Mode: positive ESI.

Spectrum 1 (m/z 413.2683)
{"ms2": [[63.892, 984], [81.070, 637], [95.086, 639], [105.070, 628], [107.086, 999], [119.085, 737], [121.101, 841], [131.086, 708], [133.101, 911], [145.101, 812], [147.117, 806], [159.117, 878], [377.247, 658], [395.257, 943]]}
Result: Small ions: 159.117 C12H15+, 147.117 C11H15+, 145.101 C11H13+, 131.086 C10H11+, 119.085 C9H11+, 107.086 C8H11+, 105.070 C8H9+, 95.086 C7H11+, 81.070 C6H9+. RT 316 s.

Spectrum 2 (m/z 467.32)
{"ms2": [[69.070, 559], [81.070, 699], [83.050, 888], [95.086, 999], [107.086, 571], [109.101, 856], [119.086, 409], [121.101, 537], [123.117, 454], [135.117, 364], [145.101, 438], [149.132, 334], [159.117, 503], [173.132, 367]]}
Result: Small ions: 159.117 C12H15+, 149.132 C11H17+, 145.101 C11H13+, 123.117 C9H15+, 119.086 C9H11+, 109.101 C8H13+, 107.086 C8H11+, 95.086 C7H11+, 83.050 C5H7O+, 81.070 C6H9+, 69.070 C5H9+. RT 326 s.

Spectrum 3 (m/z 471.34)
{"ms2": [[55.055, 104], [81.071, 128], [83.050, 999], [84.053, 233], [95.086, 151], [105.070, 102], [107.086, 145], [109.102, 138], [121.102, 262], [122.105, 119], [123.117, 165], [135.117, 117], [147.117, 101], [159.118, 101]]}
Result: Small ions: 159.118 C12H15+, 147.117 C11H15+, 123.117 C9H15+, 109.102 C8H13+, 107.086 C8H11+, 105.070 C8H9+, 95.086 C7H11+, 83.050 C5H7O+. RT 328 s.

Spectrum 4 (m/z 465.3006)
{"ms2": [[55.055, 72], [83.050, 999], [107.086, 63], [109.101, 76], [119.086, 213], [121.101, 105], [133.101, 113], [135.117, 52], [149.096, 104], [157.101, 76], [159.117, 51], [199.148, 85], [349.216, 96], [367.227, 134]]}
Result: Small ions: 159.117 C12H15+, 157.101 C12H13+, 149.096 C10H13O+, 119.086 C9H11+, 109.101 C8H13+, 107.086 C8H11+, 83.050 C5H7O+. RT 347 s.

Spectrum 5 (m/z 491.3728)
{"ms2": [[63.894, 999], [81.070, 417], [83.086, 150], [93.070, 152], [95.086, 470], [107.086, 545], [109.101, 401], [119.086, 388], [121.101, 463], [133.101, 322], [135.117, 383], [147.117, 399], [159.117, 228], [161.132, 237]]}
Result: Small ions: 161.132 C12H17+, 159.117 C12H15+, 147.117 C11H15+, 119.086 C9H11+, 109.101 C8H13+, 107.086 C8H11+, 95.086 C7H11+, 93.070 C7H9+, 83.086 C6H11+, 81.070 C6H9+. RT 334 s.

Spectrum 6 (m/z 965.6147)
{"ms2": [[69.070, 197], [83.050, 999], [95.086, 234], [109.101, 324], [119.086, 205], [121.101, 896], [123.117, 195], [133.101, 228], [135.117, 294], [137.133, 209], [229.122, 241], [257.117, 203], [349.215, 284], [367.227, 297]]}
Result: Small ions: 137.133 C10H17+, 123.117 C9H15+, 119.086 C9H11+, 109.101 C8H13+, 95.086 C7H11+, 83.050 C5H7O+, 69.070 C5H9+. RT 348 s.

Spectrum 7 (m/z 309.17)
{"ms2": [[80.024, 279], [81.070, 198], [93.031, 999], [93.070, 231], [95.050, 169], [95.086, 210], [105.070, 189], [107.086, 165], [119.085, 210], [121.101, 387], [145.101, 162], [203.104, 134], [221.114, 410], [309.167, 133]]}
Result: Small ions: 119.085 C9H11+, 107.086 C8H11+, 105.070 C8H9+, 95.086 C7H11+, 95.050 C6H7O+, 93.070 C7H9+, 81.070 C6H9+. RT 332 s.

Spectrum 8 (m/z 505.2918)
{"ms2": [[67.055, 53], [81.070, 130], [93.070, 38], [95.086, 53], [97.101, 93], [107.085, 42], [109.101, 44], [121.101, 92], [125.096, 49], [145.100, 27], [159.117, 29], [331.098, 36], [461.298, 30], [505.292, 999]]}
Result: Small ions: 159.117 C12H15+, 125.096 C8H13O+, 109.101 C8H13+, 107.085 C8H11+, 97.101 C7H13+, 95.086 C7H11+, 93.070 C7H9+, 81.070 C6H9+, 67.055 C5H7+. RT 348 s.

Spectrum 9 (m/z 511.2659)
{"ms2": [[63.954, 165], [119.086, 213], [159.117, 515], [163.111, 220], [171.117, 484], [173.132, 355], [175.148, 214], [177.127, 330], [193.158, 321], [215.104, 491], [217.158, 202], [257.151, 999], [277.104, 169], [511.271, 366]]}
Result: Small ions: 173.132 C13H17+, 171.117 C13H15+, 159.117 C12H15+, 119.086 C9H11+. RT 330 s.

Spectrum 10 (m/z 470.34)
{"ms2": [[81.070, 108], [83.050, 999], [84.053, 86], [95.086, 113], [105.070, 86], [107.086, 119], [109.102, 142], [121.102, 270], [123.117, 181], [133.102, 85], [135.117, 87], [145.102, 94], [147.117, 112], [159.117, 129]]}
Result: Small ions: 159.117 C12H15+, 147.117 C11H15+, 145.102 C11H13+, 123.117 C9H15+, 109.102 C8H13+, 107.086 C8H11+, 105.070 C8H9+, 95.086 C7H11+, 83.050 C5H7O+, 81.070 C6H9+. RT 327 s.

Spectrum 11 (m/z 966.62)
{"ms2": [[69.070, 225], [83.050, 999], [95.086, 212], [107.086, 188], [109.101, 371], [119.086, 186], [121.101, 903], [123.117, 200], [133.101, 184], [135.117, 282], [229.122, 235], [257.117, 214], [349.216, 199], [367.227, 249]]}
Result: Small ions: 123.117 C9H15+, 119.086 C9H11+, 109.101 C8H13+, 107.086 C8H11+, 95.086 C7H11+, 83.050 C5H7O+, 69.070 C5H9+. RT 348 s.

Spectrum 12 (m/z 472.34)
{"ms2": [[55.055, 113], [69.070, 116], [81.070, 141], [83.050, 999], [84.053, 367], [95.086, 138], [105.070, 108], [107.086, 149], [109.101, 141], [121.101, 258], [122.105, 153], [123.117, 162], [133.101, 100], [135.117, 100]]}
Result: Small ions: 123.117 C9H15+, 109.101 C8H13+, 107.086 C8H11+, 105.070 C8H9+, 95.086 C7H11+, 83.050 C5H7O+, 81.070 C6H9+, 69.070 C5H9+, 55.055 C4H7+. RT 326 s.

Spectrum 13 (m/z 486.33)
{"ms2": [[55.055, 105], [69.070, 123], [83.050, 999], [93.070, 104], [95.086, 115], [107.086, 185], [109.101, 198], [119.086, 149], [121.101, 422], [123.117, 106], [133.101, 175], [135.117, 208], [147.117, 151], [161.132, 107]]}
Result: The ion is C30H45O5+. What was isolated is the M+1 isotope of that ion. Confidence 0.93. RT 339 s.

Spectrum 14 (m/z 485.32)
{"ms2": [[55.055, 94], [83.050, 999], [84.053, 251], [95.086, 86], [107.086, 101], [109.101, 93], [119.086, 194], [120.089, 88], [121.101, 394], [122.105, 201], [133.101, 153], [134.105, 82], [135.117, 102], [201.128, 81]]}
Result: Small ions: 119.086 C9H11+, 109.101 C8H13+, 107.086 C8H11+, 95.086 C7H11+, 83.050 C5H7O+. RT 347 s.

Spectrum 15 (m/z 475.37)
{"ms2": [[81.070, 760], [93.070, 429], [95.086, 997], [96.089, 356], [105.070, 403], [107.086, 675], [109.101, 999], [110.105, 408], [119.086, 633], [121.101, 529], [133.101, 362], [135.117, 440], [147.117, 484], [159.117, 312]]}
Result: Small ions: 159.117 C12H15+, 147.117 C11H15+, 119.086 C9H11+, 109.101 C8H13+, 107.086 C8H11+, 105.070 C8H9+, 95.086 C7H11+, 93.070 C7H9+, 81.070 C6H9+. RT 348 s.

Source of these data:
Organism: Euphorbiaceae
Instrument: Q-Exactive Plus
Preparation in this study: Crude EtOAc extracts of plant material; Q-Exactive Plus, data-dependent MS2, positive ionisation mode.
Extract: ethyl acetate
Material: plant crude extract
Setting: New Caledonia
Method: Q-Exactive Plus, ddMS2, positive mode
Project: New Caledonian Euphorbiaceae part1
